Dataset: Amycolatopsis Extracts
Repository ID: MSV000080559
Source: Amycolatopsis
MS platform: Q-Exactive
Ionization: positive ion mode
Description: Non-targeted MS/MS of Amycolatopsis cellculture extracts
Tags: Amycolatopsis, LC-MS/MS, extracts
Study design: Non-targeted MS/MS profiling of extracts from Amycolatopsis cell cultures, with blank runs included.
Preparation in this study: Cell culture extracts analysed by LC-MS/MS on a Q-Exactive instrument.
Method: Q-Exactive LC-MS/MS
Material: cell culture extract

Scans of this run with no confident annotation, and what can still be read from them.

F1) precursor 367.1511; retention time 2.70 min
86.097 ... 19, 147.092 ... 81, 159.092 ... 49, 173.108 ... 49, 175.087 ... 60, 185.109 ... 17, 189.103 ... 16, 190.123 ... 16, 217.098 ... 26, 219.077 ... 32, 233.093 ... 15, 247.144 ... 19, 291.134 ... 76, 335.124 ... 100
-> Mass differences fit CH4O to 335.124. Tentative formulas, best first: C17H23N2O7+ (score 0.56, explains 96%). If right, neutral C17H22N2O7, [M+H]+. Assuming C17H23N2O7+: peaks explained: 335.124 C16H19N2O6+, 291.134 C15H19N2O4+, 247.144 C14H19N2O2+, 233.093 C12H13N2O3+, 219.077 C11H11N2O3+, 217.098 C12H13N2O2+, 190.123 C12H16NO+, 189.103 C11H13N2O+, 175.087 C10H11N2O+, 173.108 C11H13N2+, 159.092 C10H11N2+, 147.092 C9H11N2+, 86.097 C5H12N+. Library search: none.

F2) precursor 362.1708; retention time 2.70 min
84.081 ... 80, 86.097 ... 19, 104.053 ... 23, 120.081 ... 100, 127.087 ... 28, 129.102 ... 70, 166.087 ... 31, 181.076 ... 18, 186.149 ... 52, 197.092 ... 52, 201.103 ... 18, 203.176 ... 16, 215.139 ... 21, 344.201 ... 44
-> Tentative composition C18H24N3O5+.
Peak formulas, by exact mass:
  215.139 C10H19N2O3+
  201.103 C12H13N2O+
  197.092 C9H13N2O3+
  186.149 C10H20NO2+
  181.076 C12H9N2+
  166.087 C9H12NO2+
  129.102 C6H13N2O+
  127.087 C6H11N2O+
  120.081 C8H10N+
  86.097 C5H12N+
  84.081 C5H10N+

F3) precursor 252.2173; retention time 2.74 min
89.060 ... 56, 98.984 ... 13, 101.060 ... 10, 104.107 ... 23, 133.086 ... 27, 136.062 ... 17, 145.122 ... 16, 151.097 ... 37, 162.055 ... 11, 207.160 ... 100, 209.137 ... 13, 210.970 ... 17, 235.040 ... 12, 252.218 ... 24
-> Mass differences fit C2H7N to 207.160. Small ions: 104.107 C5H14NO+. Often a marker: 104.107 (choline); isomers are possible. No confident formula. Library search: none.

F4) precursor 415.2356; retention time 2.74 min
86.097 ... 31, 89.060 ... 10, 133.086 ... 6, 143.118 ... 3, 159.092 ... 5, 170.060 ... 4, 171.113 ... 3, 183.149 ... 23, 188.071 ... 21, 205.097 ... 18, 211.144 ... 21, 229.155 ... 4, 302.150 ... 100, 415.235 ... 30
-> Tentatively CC(C)CC(N)C(=O)N1CCCC1C(=O)NC(Cc1c[nH]c2ccccc12)C(=O)O or a related isomer (C22H30N4O4, [M+H]+). Class: Carboxylic acids and derivatives.
Ranked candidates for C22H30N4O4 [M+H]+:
  CC(C)CC(N)C(=O)N1CCCC1C(=O)NC(Cc1c[nH]c2ccccc12)C(=O)O (17%)
  something else (83%)
Peak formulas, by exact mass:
  415.235 precursor
  302.150 C16H20N3O3+
  229.155 C11H21N2O3+
  211.144 C11H19N2O2+
  205.097 C11H13N2O2+
  188.071 C11H10NO2+
  183.149 C10H19N2O+
  170.060 C11H8NO+
  159.092 C10H11N2+
  86.097 C5H12N+

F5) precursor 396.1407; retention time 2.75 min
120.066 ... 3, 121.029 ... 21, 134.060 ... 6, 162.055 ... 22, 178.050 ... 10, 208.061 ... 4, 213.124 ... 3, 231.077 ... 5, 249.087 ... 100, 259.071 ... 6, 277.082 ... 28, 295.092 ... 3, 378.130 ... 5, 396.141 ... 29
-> Likely formula C17H21N3O8 ([M+H]+, ion C17H22N3O8+).
Peak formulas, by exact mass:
  396.141 precursor
  378.130 C17H20N3O7+
  277.082 C13H13N2O5+
  259.071 C13H11N2O4+
  249.087 C12H13N2O4+
  231.077 C12H11N2O3+
  208.061 C10H10NO4+
  178.050 C9H8NO3+
  162.055 C9H8NO2+
  134.060 C8H8NO+
  121.029 C7H5O2+

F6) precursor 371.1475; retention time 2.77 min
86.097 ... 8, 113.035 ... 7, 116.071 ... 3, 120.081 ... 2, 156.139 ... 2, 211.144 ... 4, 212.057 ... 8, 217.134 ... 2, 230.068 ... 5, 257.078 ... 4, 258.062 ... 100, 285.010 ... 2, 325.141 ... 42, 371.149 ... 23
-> Small ions: 113.035 C4H5N2O2+, 86.097 C5H12N+. Tentative formulas, best first: C17H19N6O4+ (score 0.19, explains 89%). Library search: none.

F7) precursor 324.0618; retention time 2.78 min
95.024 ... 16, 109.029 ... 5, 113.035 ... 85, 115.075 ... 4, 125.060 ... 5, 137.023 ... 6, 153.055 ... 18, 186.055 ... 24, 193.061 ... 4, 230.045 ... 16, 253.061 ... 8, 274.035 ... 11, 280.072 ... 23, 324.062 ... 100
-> Mass differences fit CO2 to 280.072. Small ions: 153.055 C8H9O3+, 113.035 C4H5N2O2+, 109.029 C6H5O2+, 95.024 C4H3N2O+. No confident formula. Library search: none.

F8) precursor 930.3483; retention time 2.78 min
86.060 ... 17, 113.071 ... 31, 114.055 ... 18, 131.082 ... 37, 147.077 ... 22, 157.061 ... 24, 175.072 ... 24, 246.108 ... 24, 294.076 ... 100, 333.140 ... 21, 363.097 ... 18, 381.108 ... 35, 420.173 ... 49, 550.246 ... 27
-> Small ions: 157.061 C6H9N2O3+, 114.055 C5H8NO2+, 113.071 C5H9N2O+, 86.060 C4H8NO+. No confident formula. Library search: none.
